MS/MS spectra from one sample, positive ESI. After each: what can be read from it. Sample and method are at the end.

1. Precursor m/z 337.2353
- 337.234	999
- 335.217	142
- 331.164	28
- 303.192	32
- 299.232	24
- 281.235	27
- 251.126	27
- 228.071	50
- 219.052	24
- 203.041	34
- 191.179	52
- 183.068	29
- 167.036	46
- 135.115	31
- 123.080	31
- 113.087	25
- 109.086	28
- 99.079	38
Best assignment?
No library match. No formula scored well. Low-mass fragments fit 123.080 C8H11O+. tR 4.1 min.

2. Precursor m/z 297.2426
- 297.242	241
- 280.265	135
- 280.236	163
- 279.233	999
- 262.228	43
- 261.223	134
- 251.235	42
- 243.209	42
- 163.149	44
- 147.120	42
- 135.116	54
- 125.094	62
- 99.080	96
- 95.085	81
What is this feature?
C18H33O3+; most likely C18H32O3 as [M+H]+. No structure assigned. tR 4.1 min.

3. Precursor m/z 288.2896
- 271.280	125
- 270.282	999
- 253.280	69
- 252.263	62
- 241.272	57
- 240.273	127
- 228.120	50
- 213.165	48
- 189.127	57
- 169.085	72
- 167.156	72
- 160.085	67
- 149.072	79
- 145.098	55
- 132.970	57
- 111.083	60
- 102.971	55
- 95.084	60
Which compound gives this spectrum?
Tentative composition C17H38NO2+. tR 4.2 min.

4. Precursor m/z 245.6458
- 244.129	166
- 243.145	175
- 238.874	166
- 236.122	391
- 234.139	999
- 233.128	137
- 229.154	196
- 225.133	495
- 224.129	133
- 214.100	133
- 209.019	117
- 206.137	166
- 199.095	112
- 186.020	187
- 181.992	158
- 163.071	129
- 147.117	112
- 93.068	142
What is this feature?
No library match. No formula scored well. tR 4.2 min.

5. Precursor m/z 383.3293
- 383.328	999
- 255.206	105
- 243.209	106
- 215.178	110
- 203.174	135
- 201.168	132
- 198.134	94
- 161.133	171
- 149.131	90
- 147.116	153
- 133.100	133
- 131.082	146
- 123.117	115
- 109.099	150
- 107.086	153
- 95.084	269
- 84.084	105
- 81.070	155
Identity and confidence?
Tentative composition C27H43O+. tR 4.3 min.

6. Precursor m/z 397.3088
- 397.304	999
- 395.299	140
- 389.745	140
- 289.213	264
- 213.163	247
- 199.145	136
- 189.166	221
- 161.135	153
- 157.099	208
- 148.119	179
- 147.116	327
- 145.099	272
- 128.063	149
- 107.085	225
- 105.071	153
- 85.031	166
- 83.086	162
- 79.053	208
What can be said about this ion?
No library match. No formula scored well. Low-mass fragments fit 147.116 C11H15+, 107.085 C8H11+, 83.086 C6H11+. tR 4.3 min.

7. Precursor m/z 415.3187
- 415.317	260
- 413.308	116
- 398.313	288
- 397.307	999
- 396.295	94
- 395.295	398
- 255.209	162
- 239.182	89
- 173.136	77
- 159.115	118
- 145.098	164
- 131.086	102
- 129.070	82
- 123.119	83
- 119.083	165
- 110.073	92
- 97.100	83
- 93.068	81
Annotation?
Ion formula C27H43O3+; adduct and structure open. A better scan would help confirm this. tR 4.3 min.

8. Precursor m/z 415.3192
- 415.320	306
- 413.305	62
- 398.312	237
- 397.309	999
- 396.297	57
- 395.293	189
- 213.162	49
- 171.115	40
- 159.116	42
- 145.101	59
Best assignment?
Ion formula C27H43O3+; adduct and structure open. A better scan would help confirm this. tR 4.3 min.
Peak assignments: 145.101 C11H13+; 159.116 C12H15+; 397.309 C27H41O2+ (loss of H2O); 415.320 C27H43O3+ precursor

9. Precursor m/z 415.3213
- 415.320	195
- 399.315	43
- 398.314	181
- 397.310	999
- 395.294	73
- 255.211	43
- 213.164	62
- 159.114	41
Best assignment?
Ion formula C27H43O3+; adduct and structure open. A better scan would help confirm this. tR 4.3 min.
Peak assignments: 255.211 C19H27+ (loss of C8H16O3); 397.310 C27H41O2+ (loss of H2O); 415.320 C27H43O3+ precursor

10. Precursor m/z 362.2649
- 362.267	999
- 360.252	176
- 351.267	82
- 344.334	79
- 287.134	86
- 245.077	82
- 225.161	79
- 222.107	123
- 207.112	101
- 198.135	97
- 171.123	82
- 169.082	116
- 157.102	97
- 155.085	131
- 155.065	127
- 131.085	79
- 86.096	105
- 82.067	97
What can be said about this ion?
Ion formula C20H37NNaO3+; adduct and structure open. Another ion of the same compound would help confirm this. tR 4.3 min.

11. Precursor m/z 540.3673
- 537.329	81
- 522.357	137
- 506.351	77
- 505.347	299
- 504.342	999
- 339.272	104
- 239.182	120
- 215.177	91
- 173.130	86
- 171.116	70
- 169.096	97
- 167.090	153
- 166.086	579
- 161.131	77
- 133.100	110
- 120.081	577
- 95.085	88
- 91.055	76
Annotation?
Ion formula C33H50NO5+; adduct and structure open. A better scan would help confirm this. tR 4.4 min.

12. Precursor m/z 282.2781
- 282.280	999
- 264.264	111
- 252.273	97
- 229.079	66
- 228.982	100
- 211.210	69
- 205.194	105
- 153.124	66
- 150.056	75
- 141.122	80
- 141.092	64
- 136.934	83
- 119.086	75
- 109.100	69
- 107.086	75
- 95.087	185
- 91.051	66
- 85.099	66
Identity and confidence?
Tentative composition C18H36NO+. tR 4.4 min.

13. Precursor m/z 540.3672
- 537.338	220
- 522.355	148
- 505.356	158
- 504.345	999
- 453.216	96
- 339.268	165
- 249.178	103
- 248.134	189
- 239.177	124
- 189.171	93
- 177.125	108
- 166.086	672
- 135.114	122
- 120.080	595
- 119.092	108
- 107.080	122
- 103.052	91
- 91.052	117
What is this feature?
C33H50NO5+; most likely C33H49NO5 as [M+H]+. No structure assigned. Likely class: Steroids and steroid derivatives. tR 4.4 min.
Possible structures for C33H49NO5 [M+H]+ (probability): Phenylalanine conjugated chenodeoxycholic acid, CC(CCC(=O)NC(Cc1ccccc1)C(=O)O)C1CCC2C3C(O)CC4CC(O)CCC4(C)C3CCC12C (20%); Phe-DCA, CC(CCC(=O)NC(Cc1ccccc1)C(=O)O)C1CCC2C3CCC4CC(O)CCC4(C)C3CC(O)C12C (18%); CC(CCC(=O)NC(CC(=O)O)c1ccccc1)C1CCC2C3C(O)CC4CC(O)CCC4(C)C3CCC12C (4%); not listed (58%)
Peak assignments: 120.080 C8H10N+; 166.086 C9H12NO2+; 339.268 C24H35O+; 504.345 C33H46NO3+ (loss of 2 H2O); 522.355 C33H48NO4+ (loss of H2O)

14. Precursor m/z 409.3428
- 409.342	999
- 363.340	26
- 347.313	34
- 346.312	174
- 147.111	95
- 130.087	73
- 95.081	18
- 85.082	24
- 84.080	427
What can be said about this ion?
Tentatively the lipid FA 18:2 amide of lysine (C24H44N2O3, [M+H]+). A better scan would help confirm this. tR 4.4 min.
Peak assignments: 84.080 C5H10N+; 130.087 C6H12NO2+; 147.111 C6H15N2O2+; 409.342 C24H45N2O3+ precursor

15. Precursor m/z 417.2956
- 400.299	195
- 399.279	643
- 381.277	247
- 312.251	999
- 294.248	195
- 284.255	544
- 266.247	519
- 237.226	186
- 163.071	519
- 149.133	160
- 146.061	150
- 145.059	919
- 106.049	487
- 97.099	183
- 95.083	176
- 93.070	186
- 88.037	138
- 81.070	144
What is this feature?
C21H41N2O6+; most likely C21H40N2O6 as [M+H]+. No structure assigned. tR 4.4 min.
Possible structures for C21H40N2O6 [M+H]+ (probability): CCCCCCCCCCCCCC(O)CC(=O)NCC(=O)NC(CO)C(=O)O (in silico) (11%); CCCCCCCCCCCCCCC(O)C(=O)NCC(=O)NC(CO)C(=O)O (in silico) (3%); not listed (86%)
Peak assignments: 81.070 C6H9+; 93.070 C7H9+; 106.049 C3H8NO3+; 145.059 C5H9N2O3+; 163.071 C5H11N2O4+; 266.247 C17H32NO+ (loss of C4H9NO5); 312.251 C18H34NO3+ (loss of C3H7NO3)

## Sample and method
Organism or sample type: Homo sapiens
Mass spectrometer: maXis
This injection: material: feces; clinical group: healthy; extract: methanol-water (1:1); method: reverse phase C18, ESI positive, maXis II
Project: twin study
